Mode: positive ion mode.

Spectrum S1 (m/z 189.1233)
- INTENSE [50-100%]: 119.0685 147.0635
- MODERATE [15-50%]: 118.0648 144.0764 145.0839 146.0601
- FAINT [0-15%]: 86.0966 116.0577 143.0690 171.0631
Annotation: Ion formula C8H17N2O3+; adduct and structure open. Much of the strong signal is not assigned to this ion. The spectrum may be mixed. tR 5.8 min. Energy setting: 50.

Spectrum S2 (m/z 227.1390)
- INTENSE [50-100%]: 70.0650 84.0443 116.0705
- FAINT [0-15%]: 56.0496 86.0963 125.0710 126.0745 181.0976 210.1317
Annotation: Likely formula C11H18N2O3 ([M+H]+, ion C11H19N2O3+). Likely class: Carboxylic acids and derivatives. Confidence 0.87. The spectrum may be mixed. tR 5.8 min. Energy setting: 50.
Assigned peaks: 181.0976 C9H13N2O2+; 125.0710 C6H9N2O+; 116.0705 C5H10NO2+; 86.0963 C5H12N+; 84.0443 C4H6NO+; 70.0650 C4H8N+; 56.0496 C3H6N+

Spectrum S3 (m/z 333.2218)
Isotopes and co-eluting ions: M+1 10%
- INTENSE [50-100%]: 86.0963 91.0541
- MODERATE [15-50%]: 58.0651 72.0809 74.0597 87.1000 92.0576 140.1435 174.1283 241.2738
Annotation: Likely formula C15H29N3O5 ([M+H]+, ion C15H30N3O5+). What was isolated is the M+1 isotope of that ion. Confidence 0.86. tR 5.7 min. Energy setting: 50.

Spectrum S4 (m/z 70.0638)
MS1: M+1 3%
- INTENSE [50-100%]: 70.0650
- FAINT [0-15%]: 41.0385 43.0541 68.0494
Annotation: Best ion formula, uncertain: C4H8N+. Confidence 0.88. tR 5.8 min. Energy setting: 50.
Assigned peaks: 70.0650 precursor; 43.0541 C3H7+; 41.0385 C3H5+

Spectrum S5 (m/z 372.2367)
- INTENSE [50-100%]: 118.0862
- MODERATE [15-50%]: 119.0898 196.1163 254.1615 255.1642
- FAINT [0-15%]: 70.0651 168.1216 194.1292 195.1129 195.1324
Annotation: Low-mass fragments fit 118.0862 C5H12NO2+, 70.0651 C4H8N+. The spectrum may be mixed. tR 5.8 min. Energy setting: 50.

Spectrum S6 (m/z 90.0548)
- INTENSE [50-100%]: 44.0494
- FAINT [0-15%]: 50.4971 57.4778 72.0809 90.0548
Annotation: Ion formula C3H8NO2+; adduct and structure open. Likely class: Carboxylic acids and derivatives. Possibly formed in the source. Confidence 1.00. tR 5.8 min. Energy setting: 50.
Assigned peaks: 90.0548 precursor; 44.0494 C2H6N+

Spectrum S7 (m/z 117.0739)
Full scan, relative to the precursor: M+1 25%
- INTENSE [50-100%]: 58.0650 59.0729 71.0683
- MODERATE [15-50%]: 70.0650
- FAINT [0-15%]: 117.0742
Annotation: Likely Proline, O=C(O)C1CCCN1 (C5H9NO2, [M+H]+). Likely class: Carboxylic acids and derivatives. What was isolated is the M+1 isotope of that ion. Confidence 0.84. tR 5.8 min. Energy setting: 50.

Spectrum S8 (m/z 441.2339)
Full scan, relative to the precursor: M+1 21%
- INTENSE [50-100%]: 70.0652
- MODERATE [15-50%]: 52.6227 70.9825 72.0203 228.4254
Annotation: Likely formula C20H32N4O7 ([M+H]+, ion C20H33N4O7+). A better scan would help confirm this. Confidence 0.93. tR 5.8 min. Energy setting: 50.
Assigned peaks: 70.0652 C4H8N+

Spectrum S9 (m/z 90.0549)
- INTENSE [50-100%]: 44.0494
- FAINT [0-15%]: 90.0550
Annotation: Likely formula C3H7NO2 ([M+H]+, ion C3H8NO2+). A better scan would help confirm this. Confidence 0.78. tR 5.7 min. Energy setting: 50.
Assigned peaks: 90.0550 precursor; 44.0494 C2H6N+
Structure candidates for C3H7NO2 [M+H]+, most likely first: Alanine, CC(N)C(=O)O (31%); beta-Alanine, NCCC(=O)O (3%); Sarcosine, CNCC(=O)O (3%); none of these (63%)

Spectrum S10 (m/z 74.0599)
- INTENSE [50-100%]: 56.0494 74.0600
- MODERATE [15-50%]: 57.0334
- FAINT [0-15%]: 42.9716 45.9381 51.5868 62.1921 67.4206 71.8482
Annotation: Ion formula C3H8NO+; adduct and structure open. Possibly formed in the source. Confidence 1.00. tR 5.8 min. Energy setting: 50.
Assigned peaks: 74.0600 precursor; 57.0334 C3H5O+; 56.0494 C3H6N+

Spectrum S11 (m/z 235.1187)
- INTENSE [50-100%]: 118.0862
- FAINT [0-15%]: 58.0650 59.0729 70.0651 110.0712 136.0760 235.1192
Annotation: Likely Cyclo(his-pro), O=C1C(Cc2cnc[nH]2)N=C(O)C2CCCN12 (C11H14N4O2, [M+H]+). Likely class: Carboxylic acids and derivatives. A better scan would help confirm this. Confidence 0.81. The spectrum may be mixed. tR 5.7 min. Energy setting: 50.
Assigned peaks: 235.1192 precursor; 118.0862 C5H12NO2+; 110.0712 C5H8N3+ histidine immonium; 58.0650 C3H8N+
Structure candidates for C11H14N4O2 [M+H]+, most likely first: Cyclo(his-pro), O=C1C(Cc2cnc[nH]2)N=C(O)C2CCCN12 (81%); none of these (19%)

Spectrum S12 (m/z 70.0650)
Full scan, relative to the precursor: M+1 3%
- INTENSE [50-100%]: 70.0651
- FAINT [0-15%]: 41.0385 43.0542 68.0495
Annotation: Ion formula C4H8N+; adduct and structure open. Possibly formed in the source. Confidence 0.99. tR 5.8 min. Energy setting: 50.
Assigned peaks: 70.0651 precursor; 43.0542 C3H7+; 41.0385 C3H5+

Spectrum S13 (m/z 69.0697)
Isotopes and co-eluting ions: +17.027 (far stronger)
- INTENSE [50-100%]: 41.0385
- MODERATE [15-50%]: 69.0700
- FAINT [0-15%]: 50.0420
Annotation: Ion formula C5H9+; adduct and structure open. A better scan would help confirm this. Confidence 0.93. tR 5.8 min. Energy setting: 50.
Assigned peaks: 69.0700 precursor; 41.0385 C3H5+

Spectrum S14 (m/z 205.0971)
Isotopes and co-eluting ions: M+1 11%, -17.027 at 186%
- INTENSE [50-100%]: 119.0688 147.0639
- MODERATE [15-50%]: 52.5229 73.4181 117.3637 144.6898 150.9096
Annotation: Reads as siloxane background ion. Confidence 0.95. tR 5.8 min. Energy setting: 50.

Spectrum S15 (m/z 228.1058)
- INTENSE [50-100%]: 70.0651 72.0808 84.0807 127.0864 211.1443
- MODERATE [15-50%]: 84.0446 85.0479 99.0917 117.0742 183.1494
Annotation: Ion formula C10H15N2O4+; adduct and structure open. Likely class: Carboxylic acids and derivatives. What was isolated is the M+1 isotope of that ion. Confidence 0.98. The spectrum may be mixed. tR 5.8 min. Energy setting: 50.

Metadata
Species: Escherichia coli
Acquired on: Thermo Orbitrap Exploris 240
Time: 4 h
Strain: clinical isolate
Dose: 4x MIC
Material: culture supernatant
Project: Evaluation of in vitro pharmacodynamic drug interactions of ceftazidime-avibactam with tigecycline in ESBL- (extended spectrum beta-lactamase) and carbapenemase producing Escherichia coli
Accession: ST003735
